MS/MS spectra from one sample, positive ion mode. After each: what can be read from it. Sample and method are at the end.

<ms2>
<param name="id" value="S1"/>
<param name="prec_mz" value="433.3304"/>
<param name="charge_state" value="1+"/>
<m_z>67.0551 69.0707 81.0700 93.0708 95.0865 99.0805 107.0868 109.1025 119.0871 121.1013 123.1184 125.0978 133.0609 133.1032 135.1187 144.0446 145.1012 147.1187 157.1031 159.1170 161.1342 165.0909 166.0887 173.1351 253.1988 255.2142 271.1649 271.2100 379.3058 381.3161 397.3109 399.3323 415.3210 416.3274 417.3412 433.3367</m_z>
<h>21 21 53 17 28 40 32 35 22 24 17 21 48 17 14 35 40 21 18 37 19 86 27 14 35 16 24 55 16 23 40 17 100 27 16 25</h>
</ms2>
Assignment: Precursor loses H2O to 415.3210, 2 H2O to 397.3109. By mass alone: 159.1170 C12H15+, 145.1012 C11H13+, 121.1013 C9H13+, 99.0805 C6H11O+, 81.0700 C6H9+, 69.0707 C5H9+. RT = 229 s

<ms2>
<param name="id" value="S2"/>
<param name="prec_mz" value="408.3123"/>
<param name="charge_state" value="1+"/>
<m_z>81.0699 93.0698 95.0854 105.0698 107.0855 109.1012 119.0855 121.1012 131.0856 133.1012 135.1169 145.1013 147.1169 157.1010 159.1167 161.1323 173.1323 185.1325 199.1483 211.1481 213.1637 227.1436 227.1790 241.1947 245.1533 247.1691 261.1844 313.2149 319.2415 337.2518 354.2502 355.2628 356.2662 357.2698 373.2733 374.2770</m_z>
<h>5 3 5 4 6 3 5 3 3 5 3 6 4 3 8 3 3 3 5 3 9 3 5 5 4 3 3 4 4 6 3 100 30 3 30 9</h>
<assignment>"C6H9+" "" "C7H11+" "C8H9+" "C8H11+" "" "C9H11+" "" "" "C10H13+" "" "C11H13+" "C11H15+" "" "C12H15+" "" "" "" "C15H19+" "" "C16H21+" "" "" "" "" "" "" "C21H29O2+ (loss of C3H13NO2)" "" "C24H33O+ (loss of H9NO3)" "" "C24H35O2+ (loss of 2 H2O + NH3)" "" "" "C24H37O3+ (loss of H2O + NH3)" ""</assignment>
</ms2>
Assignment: Tentatively 7alpha-hydroxy-3-oxo-5beta-cholan-24-oate, CC(CCC(=O)O)C1CCC2C3C(O)CC4CC(=O)CCC4(C)C3CCC12C or a related isomer (C24H38O4, [M+NH4]+). Class: Steroids and steroid derivatives. Estimated probability 0.69. RT = 230 s.
Structure candidates for C24H38O4 [M+NH4]+, most likely first: Apocholic acid, CC(CCC(=O)O)C1CCC2=C3CCC4CC(O)CCC4(C)C3CC(O)C21C 0.30; 7alpha-hydroxy-3-oxo-5beta-cholan-24-oate, CC(CCC(=O)O)C1CCC2C3C(O)CC4CC(=O)CCC4(C)C3CCC12C 0.12; other 0.58

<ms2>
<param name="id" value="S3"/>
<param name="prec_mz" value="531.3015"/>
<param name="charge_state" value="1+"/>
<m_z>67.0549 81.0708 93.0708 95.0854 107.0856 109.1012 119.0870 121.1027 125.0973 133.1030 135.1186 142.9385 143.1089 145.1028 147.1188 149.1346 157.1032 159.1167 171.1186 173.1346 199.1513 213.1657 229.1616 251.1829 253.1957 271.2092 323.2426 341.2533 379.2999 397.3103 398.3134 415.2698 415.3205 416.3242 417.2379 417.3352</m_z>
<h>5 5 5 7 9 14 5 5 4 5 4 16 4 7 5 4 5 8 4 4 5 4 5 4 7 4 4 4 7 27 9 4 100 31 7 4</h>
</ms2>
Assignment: By mass alone: 159.1167 C12H15+, 109.1012 C8H13+, 107.0856 C8H11+, 95.0854 C7H11+, 81.0708 C6H9+, 67.0549 C5H7+. RT = 231 s

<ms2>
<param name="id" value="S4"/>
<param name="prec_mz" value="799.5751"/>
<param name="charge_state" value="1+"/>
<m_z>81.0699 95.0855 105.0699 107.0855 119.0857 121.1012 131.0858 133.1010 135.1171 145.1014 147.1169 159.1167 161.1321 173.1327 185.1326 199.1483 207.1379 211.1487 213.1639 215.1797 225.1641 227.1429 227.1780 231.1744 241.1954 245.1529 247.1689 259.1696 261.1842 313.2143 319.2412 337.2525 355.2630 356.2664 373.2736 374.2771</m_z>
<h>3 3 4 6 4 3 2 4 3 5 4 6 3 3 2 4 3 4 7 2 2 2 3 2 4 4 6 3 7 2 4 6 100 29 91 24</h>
<assignment>"" "" "" "C8H11+" "" "" "" "" "" "C11H13+" "C11H15+" "C12H15+" "" "" "" "C15H19+" "" "" "C16H21+" "" "" "" "" "" "C18H25+" "" "C16H23O2+" "" "C17H25O2+" "" "C24H31+" "C24H33O+" "C24H35O2+" "" "C24H37O3+" ""</assignment>
</ms2>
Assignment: Tentative composition C48H79O9+. Another ion of the same compound would help confirm this. Estimated probability 0.77. RT = 232 s

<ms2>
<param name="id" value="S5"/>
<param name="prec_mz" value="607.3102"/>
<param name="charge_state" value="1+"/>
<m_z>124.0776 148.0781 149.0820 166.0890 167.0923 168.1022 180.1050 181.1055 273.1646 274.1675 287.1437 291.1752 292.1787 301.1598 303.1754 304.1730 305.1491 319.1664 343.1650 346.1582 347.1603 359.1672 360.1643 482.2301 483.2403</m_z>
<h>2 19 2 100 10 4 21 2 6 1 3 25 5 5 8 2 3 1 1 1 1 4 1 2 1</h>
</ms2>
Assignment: C33H43N4O7+; most likely C33H42N4O7 as [M+H]+. No structure assigned. Some main peaks are unassigned, so the spectrum may be mixed. RT = 233 s

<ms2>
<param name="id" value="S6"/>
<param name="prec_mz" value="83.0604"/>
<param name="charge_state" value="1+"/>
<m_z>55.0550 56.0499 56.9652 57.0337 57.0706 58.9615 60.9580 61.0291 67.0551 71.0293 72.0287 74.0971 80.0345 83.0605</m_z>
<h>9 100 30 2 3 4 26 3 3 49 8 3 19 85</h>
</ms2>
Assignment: Composition C4H7N2+; not identified further. A better scan would help confirm this. RT = 233 s

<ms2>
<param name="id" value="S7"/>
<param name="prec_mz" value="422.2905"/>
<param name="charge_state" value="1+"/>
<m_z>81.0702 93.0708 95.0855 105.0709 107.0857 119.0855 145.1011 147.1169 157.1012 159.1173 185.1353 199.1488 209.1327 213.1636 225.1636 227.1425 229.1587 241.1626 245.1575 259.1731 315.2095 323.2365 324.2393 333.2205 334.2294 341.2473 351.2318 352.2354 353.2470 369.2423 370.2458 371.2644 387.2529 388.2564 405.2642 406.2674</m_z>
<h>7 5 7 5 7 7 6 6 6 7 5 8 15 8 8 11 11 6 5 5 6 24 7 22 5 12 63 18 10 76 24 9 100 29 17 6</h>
<assignment>"C6H9+" "C7H9+" "C7H11+" "" "C8H11+" "C9H11+" "C11H13+" "C11H15+" "C12H13+" "C12H15+" "" "C15H19+" "C16H17+" "C16H21+" "C17H21+" "C16H19O+" "C16H21O+" "" "" "" "" "C23H31O+ (loss of CH9NO4)" "" "C24H29O+ (loss of H11NO4)" "" "C23H33O2+ (loss of CH7NO3)" "C24H31O2+ (loss of H9NO3)" "" "" "C24H33O3+ (loss of 2 H2O + NH3)" "" "" "C24H35O4+ (loss of H2O + NH3)" "" "C24H37O5+ (loss of NH3)" ""</assignment>
</ms2>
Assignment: Tentatively 3a-7,12-diketo-cholanic-acid, CC(CCC(=O)O)C1CCC2C3C(=O)CC4CC(O)CCC4(C)C3CC(=O)C12C or a related isomer (C24H36O5, [M+NH4]+). Class: Steroids and steroid derivatives. Estimated probability 0.66. RT = 234 s.
Structure candidates for C24H36O5 [M+NH4]+, most likely first: 3a-7,12-diketo-cholanic-acid, CC(CCC(=O)O)C1CCC2C3C(=O)CC4CC(O)CCC4(C)C3CC(=O)C12C 0.34; 3alpha-Hydroxy-1,7-dioxo-5beta-cholan-24-oic Acid, CC(CCC(=O)O)C1CCC2C3C(=O)CC4CC(O)CC(=O)C4(C)C3CCC12C 0.05; CC(CCC(=O)O)C1CCC2C3CC(=O)C4CC(=O)CCC4(C)C3CC(O)C12C 0.03; other 0.58

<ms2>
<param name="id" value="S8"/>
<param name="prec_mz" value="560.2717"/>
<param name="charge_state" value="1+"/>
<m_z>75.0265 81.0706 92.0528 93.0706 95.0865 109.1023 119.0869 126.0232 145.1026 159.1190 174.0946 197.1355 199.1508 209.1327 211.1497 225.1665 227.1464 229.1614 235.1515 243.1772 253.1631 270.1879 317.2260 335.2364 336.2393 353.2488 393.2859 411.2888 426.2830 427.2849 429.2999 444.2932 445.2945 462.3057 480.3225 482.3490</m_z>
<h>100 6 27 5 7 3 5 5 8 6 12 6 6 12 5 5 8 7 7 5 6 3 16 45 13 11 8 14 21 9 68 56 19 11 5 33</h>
<assignment>"C3H7S+" "C6H9+" "C3H10NS+" "C7H9+" "C7H11+" "" "" "" "" "" "C8H16NOS+" "C12H21S+" "C12H23S+" "C16H17+" "" "C14H25S+" "C13H23OS+" "C13H25OS+" "C15H23S+" "C14H27OS+" "C15H25OS+" "" "C24H29+" "C24H31O+" "" "C24H33O2+" "" "" "C23H40NO6+" "" "" "" "" "C27H44NO3S+ (loss of H2O4S)" "" ""</assignment>
</ms2>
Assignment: C27H46NO7S2+; most likely C27H45NO7S2 as [M+H]+. No structure assigned. Estimated probability 0.80. RT = 234 s.
Structure candidates for C27H45NO7S2 [M+H]+, most likely first: CSCCNC(=O)CCC(C)C1CCC2C3C(=O)CC4CC(OS(=O)(=O)O)CCC4(C)C3CC(O)C12C (in silico) 0.15; other 0.85

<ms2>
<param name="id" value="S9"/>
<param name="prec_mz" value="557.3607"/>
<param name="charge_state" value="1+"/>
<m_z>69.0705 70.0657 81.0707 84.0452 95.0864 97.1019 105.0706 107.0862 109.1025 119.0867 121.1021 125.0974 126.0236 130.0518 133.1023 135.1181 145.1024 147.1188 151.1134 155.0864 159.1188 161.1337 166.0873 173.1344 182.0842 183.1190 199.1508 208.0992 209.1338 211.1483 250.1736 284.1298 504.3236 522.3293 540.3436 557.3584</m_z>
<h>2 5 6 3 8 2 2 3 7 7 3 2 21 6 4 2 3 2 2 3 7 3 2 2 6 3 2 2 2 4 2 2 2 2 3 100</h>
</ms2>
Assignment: By mass alone: 155.0864 C12H11+, 107.0862 C8H11+, 105.0706 C8H9+, 97.1019 C7H13+, 95.0864 C7H11+, 84.0452 C4H6NO+, 81.0707 C6H9+, 70.0657 C4H8N+, 69.0705 C5H9+. Often a marker: 70.0657 (proline immonium); isomers are possible. RT = 235 s

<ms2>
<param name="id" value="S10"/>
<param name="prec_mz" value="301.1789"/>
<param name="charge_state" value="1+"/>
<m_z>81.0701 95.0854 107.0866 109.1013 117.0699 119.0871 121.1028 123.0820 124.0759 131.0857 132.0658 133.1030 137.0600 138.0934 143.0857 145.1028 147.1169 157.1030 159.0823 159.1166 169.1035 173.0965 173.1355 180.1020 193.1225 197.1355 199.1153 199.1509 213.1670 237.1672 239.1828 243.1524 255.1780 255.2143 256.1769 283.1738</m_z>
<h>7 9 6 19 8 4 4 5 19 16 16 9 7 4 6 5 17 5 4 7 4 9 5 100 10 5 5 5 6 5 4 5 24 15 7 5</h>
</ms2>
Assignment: Tentative composition C19H25O3+. A better scan would help confirm this. Some main peaks are unassigned, so the spectrum may be mixed. RT = 235 s

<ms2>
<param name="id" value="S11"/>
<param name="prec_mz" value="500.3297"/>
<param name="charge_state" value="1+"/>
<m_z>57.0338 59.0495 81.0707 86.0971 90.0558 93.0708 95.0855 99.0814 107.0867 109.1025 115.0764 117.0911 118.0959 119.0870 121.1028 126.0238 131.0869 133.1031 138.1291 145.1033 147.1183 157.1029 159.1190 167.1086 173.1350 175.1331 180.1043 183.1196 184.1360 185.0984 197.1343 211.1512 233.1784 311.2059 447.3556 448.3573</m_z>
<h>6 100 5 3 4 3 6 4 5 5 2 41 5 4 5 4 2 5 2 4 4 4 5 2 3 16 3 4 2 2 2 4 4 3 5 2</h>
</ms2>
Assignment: By mass alone: 117.0911 C6H13O2+, 95.0855 C7H11+, 81.0707 C6H9+, 59.0495 C3H7O+, 57.0338 C3H5O+. RT = 236 s

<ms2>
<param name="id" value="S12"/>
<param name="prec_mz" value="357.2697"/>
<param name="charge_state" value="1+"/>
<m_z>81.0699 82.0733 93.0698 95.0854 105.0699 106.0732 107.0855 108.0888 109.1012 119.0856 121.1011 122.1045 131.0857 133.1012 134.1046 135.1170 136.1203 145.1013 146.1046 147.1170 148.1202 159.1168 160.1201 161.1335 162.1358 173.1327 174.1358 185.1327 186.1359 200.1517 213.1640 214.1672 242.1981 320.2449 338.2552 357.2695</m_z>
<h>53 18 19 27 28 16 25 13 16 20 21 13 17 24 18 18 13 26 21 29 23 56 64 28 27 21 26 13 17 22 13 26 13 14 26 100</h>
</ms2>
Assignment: By mass alone: 147.1170 C11H15+, 145.1013 C11H13+, 135.1170 C10H15+, 133.1012 C10H13+, 131.0857 C10H11+, 121.1011 C9H13+, 119.0856 C9H11+, 109.1012 C8H13+, 107.0855 C8H11+, 105.0699 C8H9+, 95.0854 C7H11+, 93.0698 C7H9+, 81.0699 C6H9+. RT = 238 s

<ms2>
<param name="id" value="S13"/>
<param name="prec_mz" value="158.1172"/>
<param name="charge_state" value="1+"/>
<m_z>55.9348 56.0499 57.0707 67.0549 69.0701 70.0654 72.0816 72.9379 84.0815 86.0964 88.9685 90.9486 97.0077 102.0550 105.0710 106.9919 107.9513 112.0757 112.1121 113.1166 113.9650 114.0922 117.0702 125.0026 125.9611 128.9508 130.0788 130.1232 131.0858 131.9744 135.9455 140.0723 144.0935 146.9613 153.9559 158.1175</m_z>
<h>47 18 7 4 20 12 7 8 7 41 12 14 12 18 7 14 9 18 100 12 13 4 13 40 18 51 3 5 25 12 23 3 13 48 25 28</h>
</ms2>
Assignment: C8H16NO2+; most likely C8H15NO2 as [M+H]+. No structure assigned. Some main peaks are unassigned, so the spectrum may be mixed. RT = 241 s

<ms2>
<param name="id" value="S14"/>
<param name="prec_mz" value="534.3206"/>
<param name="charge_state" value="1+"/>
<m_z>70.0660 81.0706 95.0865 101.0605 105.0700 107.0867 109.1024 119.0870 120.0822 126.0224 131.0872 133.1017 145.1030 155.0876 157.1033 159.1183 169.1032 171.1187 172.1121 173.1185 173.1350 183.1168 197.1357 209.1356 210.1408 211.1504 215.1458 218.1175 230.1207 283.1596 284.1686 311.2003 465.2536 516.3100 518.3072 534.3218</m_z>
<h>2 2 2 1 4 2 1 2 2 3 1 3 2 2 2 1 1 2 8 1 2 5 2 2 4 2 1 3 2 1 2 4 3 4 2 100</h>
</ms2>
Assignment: Precursor loses H2O to 516.3100. By mass alone: 172.1121 C12H14N+, 133.1017 C10H13+, 105.0700 C8H9+, 101.0605 C5H9O2+, 81.0706 C6H9+, 70.0660 C4H8N+. Often a marker: 70.0660 (proline immonium); isomers are possible. RT = 241 s

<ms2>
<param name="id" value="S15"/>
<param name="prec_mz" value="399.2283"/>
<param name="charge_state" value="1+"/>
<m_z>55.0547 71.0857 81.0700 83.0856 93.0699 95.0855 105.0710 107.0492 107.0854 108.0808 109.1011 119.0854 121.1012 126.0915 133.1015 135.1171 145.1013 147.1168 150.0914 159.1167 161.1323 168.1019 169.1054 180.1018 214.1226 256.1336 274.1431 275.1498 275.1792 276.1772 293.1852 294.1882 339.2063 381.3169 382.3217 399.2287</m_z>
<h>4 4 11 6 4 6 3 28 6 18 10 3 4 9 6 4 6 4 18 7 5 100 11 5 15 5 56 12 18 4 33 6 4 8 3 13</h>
<assignment>"" "" "C6H9+" "C6H11+" "C7H9+" "C7H11+" "" "C7H7O+" "C8H11+" "C7H10N+" "C8H13+" "" "" "C7H12NO+" "C10H13+" "C10H15+" "C11H13+" "C11H15+" "C9H12NO+" "C12H15+" "C12H17+" "C9H14NO2+" "" "C10H14NO2+" "C14H16NO+" "C16H18NO2+" "C16H20NO3+" "" "C21H23+" "" "C16H25N2O3+" "" "C21H27N2O2+ (loss of C2H4O2)" "" "" "C23H31N2O4+ (precursor)"</assignment>
</ms2>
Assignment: C23H31N2O4+; most likely C23H30N2O4 as [M+H]+. No structure assigned. Estimated probability 0.81. RT = 242 s

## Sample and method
Organism or sample type: Mus musculus
Acquired on: Q-Exactive
Preparation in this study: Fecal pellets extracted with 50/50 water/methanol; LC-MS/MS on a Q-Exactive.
Setting: In chamber
Medium: high-fat diet
Dose: 8 weeks
Material: feces
Treatment: intermittent hypoxia (IHH)
Genotype: LDLR knockout
Latitude and longitude as deposited: 32.84 N, 117.26 W
Extract: 50/50 water/methanol
Cage: 1
Time: collection 15
Study: Mouse Fecal Metabolites
